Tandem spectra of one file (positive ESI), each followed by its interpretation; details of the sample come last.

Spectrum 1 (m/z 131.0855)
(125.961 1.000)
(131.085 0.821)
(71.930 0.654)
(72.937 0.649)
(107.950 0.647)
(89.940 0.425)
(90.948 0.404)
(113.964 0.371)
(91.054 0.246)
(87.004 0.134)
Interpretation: Composition C10H11+; not identified further. This ion alone may not settle the call. Much of the strong signal is not assigned to this ion. Observed at 1.8 min.

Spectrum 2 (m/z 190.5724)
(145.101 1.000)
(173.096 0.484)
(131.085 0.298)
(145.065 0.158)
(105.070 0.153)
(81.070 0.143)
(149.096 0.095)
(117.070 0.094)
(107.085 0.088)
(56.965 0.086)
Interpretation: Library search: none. No confident formula. Observed at 1.9 min.

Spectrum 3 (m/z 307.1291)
(307.128 1.000) [C15H19N2O5+ (precursor)]
(265.118 0.203) [C13H17N2O4+ loss of C2H2O]
(289.116 0.151)
(247.108 0.144) [C13H15N2O3+ loss of C2H4O2]
(178.087 0.078) [C10H12NO2+ loss of C5H7NO3]
(230.081 0.033) [C13H12NO3+ loss of C2H7NO2]
(202.087 0.030) [C12H12NO2+ loss of C3H7NO3]
(219.113 0.029) [C12H15N2O2+ loss of C3H4O3]
(289.143 0.026)
(140.071 0.024) [C7H10NO2+ loss of C8H9NO3]
Interpretation: Likely formula C15H18N2O5 ([M+H]+, ion C15H19N2O5+). (p = 0.87). Observed at 2.8 min.

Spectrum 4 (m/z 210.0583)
(210.058 1.000) [C10H12NO2S+ (precursor)]
(73.011 0.263) [C3H5S+ loss of C7H7NO2]
(91.021 0.211) [C3H7OS+ loss of C7H5NO]
(120.044 0.193) [C7H6NO+ loss of C3H6OS]
(57.034 0.160) [C3H5O+ loss of C7H7NOS]
(182.154 0.019)
(136.076 0.008)
(164.071 0.006)
Interpretation: [M+H]+ of C10H11NO2S; a weak lead is Aerugine, OCC1CSC(c2ccccc2O)=N1 or something close to it. Likely class: Phenols. (p = 0.52). Observed at 3.6 min.
Structure candidates for C10H11NO2S [M+H]+, most likely first: Aerugine, OCC1CSC(c2ccccc2O)=N1, p=0.45; something else, p=0.55

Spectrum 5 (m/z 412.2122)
(133.065 1.000) [C9H9O+]
(239.107 0.163) [C16H15O2+ loss of C8H15NO3]
(265.121 0.128)
(107.049 0.060) [C7H7O+]
(147.081 0.059) [C10H11O+]
(353.922 0.033)
(121.064 0.032)
(168.046 0.028)
(105.131 0.024)
Interpretation: Ion formula probably C24H30NO5+. (p = 0.66). Observed at 3.6 min.

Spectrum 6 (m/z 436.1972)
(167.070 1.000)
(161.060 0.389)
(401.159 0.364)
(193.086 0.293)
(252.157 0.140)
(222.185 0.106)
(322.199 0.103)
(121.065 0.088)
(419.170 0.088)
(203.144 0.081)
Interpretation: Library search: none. No confident formula. Mass differences fit H2O + NH3 to 401.159. Low-mass fragments fit 167.070 C9H11O3+, 121.065 C8H9O+. Observed at 4.0 min.

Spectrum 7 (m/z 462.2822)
(462.283 1.000) [C24H41NNaO6+ (precursor)]
(348.215 0.358) [C18H31NNaO4+ loss of C6H10O2]
(252.157 0.316) [C12H23NNaO3+]
(377.231 0.094) [C22H33O5+ loss of C2H8NNaO]
(263.162 0.067) [C14H24NaO3+ loss of C10H17NO3]
(233.115 0.058) [C12H18NaO3+]
(167.105 0.036) [C8H16NaO2+]
(121.065 0.030) [C8H9O+]
(137.058 0.020) [C6H10NaO2+]
(133.101 0.017) [C10H13+]
Interpretation: Ion formula probably C24H41NNaO6+. (p = 0.68). Observed at 4.3 min.

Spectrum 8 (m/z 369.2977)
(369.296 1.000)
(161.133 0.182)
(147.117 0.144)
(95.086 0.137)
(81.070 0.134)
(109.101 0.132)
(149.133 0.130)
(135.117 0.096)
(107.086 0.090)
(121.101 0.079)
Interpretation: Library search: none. Candidate ion formulas, none certain: C20H42NaO4+ (94% of fragment height). Low-mass fragments fit 161.133 C12H17+, 149.133 C11H17+, 147.117 C11H15+, 135.117 C10H15+, 109.101 C8H13+, 107.086 C8H11+, 95.086 C7H11+, 81.070 C6H9+. Observed at 4.6 min.

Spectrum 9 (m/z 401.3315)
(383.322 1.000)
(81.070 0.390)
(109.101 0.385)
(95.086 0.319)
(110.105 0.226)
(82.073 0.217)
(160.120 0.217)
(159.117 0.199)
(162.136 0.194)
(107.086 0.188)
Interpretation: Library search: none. No confident formula. Low-mass fragments fit 159.117 C12H15+, 109.101 C8H13+, 107.086 C8H11+, 95.086 C7H11+, 81.070 C6H9+. Observed at 4.6 min.

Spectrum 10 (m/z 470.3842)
(381.315 1.000) [C27H41O+ loss of H11NO4]
(399.325 0.652) [C27H43O2+ loss of H9NO3]
(109.101 0.385) [C8H13+]
(81.070 0.365) [C6H9+]
(95.086 0.263) [C7H11+]
(159.117 0.232) [C12H15+]
(161.132 0.203) [C12H17+]
(147.117 0.187) [C11H15+]
(107.086 0.166) [C8H11+]
(121.101 0.165)
Interpretation: Ion formula probably C27H52NO5+. (p = 0.60). Observed at 4.6 min.
Structure candidates for C27H48O5 [M+NH4]+, most likely first: 5b-Cholestane-3a,7a,12a,24,25-pentol, CC(CCC(O)C(C)(C)O)C1CCC2C3C(O)CC4CC(O)CCC4(C)C3CC(O)C12C, p=0.10; CCC(O)CCC1(C)CC(C)C(O)C2C1CC(O)C1(C)C(C(C)CC(C)C(=O)O)CCC21, p=0.04; CC(CCCC(CO)CO)C1CCC2C3C(O)CC4CC(O)CCC4(C)C3C(O)CC12C, p=0.03; something else, p=0.83

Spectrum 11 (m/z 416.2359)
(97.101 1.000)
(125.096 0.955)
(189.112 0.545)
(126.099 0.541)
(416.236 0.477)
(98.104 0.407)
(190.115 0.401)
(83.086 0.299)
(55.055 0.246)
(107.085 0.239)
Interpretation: Ion formula probably C21H35O8+. What was isolated is the M+1 isotope of that ion. (p = 0.88). Observed at 4.7 min.

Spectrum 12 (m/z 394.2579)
(222.149 1.000) [C13H20NO2+ loss of C9H16O3]
(163.112 0.505) [C11H15O+]
(166.086 0.158) [C9H12NO2+]
(125.060 0.090) [C7H9O2+]
(181.122 0.062) [C11H17O2+]
(121.101 0.022)
(121.065 0.020)
Interpretation: Ion formula probably C22H36NO5+. (p = 0.76). Observed at 4.8 min.

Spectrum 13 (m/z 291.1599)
(151.075 1.000) [C9H11O2+ loss of C8H12O2]
(207.138 0.750) [C13H19O2+ loss of C4H4O2]
(111.080 0.642) [C7H11O+ loss of C10H12O3]
(189.127 0.310) [C13H17O+ loss of C4H6O3]
(197.117 0.178) [C11H17O3+ loss of C6H6O]
(123.080 0.129) [C8H11O+ loss of C9H12O3]
(137.060 0.128) [C8H9O2+ loss of C9H14O2]
(93.070 0.108) [C7H9+ loss of C10H14O4]
(95.085 0.107) [C7H11+ loss of C10H12O4]
(291.158 0.097) [C17H23O4+ (precursor)]
Interpretation: Ion formula probably C17H23O4+. This ion alone may not settle the call. (p = 0.67). Observed at 4.8 min.

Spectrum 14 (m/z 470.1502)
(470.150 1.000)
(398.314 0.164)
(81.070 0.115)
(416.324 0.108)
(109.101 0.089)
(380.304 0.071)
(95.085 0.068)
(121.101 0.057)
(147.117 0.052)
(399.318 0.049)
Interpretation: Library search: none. No confident formula. Low-mass fragments fit 147.117 C11H15+, 109.101 C8H13+, 95.085 C7H11+, 81.070 C6H9+. Observed at 4.9 min.

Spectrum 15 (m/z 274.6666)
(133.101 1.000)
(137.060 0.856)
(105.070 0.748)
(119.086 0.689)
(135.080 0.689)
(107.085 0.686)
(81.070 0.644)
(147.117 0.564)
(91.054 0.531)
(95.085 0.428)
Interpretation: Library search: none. No confident formula. Observed at 5.0 min.

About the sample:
Source given for the study: environmental samples
Mass spectrometer: Q Exactive
Study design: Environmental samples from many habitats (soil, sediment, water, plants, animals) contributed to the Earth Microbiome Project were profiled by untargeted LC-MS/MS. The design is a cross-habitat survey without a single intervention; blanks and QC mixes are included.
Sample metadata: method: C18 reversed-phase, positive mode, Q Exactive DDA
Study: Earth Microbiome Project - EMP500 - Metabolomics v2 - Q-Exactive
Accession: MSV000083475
